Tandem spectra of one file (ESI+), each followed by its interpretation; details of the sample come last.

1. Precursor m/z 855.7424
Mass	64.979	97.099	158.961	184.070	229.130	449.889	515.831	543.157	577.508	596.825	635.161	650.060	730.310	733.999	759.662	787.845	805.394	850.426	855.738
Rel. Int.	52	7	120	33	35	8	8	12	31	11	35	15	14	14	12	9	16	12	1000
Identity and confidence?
Tentative composition C55H99O6+.

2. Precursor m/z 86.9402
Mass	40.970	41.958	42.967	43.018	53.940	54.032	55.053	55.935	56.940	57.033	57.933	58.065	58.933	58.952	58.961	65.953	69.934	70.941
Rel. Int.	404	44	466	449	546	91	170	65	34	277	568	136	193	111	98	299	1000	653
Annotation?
No formula scored well. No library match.

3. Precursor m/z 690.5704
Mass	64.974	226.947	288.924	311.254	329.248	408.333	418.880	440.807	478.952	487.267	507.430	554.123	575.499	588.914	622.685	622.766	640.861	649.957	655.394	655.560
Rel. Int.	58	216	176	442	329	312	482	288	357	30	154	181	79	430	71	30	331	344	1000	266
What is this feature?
Likely inorganic or metal-containing ion. Confidence 0.65.

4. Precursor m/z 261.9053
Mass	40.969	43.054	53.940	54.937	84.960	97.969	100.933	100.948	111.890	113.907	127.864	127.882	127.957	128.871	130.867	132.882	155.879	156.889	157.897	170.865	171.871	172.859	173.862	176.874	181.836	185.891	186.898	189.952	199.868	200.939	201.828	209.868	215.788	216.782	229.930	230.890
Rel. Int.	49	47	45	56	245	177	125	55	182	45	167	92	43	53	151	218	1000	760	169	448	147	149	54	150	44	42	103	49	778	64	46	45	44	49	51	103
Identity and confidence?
Likely inorganic or metal-containing ion. Confidence 0.80.

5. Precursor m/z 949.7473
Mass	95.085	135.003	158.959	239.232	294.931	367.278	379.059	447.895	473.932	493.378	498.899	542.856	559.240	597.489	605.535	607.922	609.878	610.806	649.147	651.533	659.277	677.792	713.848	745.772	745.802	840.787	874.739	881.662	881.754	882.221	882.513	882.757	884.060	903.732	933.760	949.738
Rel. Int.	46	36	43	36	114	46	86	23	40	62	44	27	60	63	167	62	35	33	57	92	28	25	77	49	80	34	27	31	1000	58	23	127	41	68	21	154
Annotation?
Tentative composition C60H101O8+. Confidence 0.57.

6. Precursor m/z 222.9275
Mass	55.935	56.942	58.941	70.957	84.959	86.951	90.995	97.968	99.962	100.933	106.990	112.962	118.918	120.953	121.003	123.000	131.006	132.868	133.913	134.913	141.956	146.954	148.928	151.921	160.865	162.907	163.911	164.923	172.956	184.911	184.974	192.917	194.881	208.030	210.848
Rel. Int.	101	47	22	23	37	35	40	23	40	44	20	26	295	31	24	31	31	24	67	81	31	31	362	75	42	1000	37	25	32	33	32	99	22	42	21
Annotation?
Likely inorganic or metal-containing ion. Confidence 0.80.

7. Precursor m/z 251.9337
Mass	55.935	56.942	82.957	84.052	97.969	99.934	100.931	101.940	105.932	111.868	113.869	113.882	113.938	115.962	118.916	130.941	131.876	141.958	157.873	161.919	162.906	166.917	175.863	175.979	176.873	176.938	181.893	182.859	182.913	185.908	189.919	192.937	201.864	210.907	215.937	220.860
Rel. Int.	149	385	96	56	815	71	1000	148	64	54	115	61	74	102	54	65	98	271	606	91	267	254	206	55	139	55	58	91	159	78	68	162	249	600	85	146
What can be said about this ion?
Likely inorganic or metal-containing ion. Confidence 0.65.

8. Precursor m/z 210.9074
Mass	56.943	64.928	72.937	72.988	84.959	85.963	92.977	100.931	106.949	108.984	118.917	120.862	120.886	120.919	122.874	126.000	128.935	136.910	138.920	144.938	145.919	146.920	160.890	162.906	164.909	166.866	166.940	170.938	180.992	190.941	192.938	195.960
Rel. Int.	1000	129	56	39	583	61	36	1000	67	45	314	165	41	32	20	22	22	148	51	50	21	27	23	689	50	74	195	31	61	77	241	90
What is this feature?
Likely inorganic or metal-containing ion. Confidence 0.80.

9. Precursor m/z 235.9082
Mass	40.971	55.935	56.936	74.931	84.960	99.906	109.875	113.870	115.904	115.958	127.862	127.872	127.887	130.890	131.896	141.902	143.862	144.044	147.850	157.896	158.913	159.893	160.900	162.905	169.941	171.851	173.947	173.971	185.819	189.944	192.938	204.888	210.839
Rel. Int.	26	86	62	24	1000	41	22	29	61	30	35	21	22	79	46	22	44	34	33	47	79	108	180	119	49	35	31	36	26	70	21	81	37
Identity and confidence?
Likely inorganic or metal-containing ion. Confidence 0.65.

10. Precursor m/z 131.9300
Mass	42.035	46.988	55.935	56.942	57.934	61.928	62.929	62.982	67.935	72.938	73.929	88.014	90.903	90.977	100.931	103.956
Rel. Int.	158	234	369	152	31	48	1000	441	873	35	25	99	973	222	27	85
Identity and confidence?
Likely inorganic or metal-containing ion. Confidence 0.80.

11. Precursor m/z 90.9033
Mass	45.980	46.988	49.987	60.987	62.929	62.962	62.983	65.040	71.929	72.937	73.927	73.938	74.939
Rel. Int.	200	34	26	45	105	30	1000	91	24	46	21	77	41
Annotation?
Likely inorganic or metal-containing ion. Confidence 0.80.

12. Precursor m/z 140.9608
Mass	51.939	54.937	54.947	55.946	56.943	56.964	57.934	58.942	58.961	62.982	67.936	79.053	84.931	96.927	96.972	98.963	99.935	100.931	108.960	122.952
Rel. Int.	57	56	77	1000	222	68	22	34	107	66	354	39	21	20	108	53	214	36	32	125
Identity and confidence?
Likely inorganic or metal-containing ion. Confidence 0.80.

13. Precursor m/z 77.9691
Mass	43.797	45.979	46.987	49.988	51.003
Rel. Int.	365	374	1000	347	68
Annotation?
Likely inorganic or metal-containing ion. Confidence 0.65.

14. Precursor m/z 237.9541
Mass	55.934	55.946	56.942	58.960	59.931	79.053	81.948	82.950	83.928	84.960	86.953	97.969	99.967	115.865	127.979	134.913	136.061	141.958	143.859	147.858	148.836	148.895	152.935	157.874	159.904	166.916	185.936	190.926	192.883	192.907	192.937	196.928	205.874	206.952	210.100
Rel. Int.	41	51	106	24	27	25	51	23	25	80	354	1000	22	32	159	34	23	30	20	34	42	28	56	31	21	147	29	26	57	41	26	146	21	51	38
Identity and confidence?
Likely inorganic or metal-containing ion. Confidence 0.80.

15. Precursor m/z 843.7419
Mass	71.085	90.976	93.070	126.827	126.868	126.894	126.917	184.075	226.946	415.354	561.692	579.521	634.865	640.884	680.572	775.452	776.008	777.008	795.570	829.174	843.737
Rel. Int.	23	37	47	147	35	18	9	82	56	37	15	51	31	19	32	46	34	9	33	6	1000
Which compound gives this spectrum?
By mass alone: 93.070 C7H9+, 71.085 C5H11+. No formula scored well. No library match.

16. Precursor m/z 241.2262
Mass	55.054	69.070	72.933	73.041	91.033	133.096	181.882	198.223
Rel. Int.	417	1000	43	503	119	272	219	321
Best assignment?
By mass alone: 69.070 C5H9+, 55.054 C4H7+. No formula scored well. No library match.

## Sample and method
Sample origin: Homo sapiens
Instrument: 6545 Q-TOF LC/MS
Title: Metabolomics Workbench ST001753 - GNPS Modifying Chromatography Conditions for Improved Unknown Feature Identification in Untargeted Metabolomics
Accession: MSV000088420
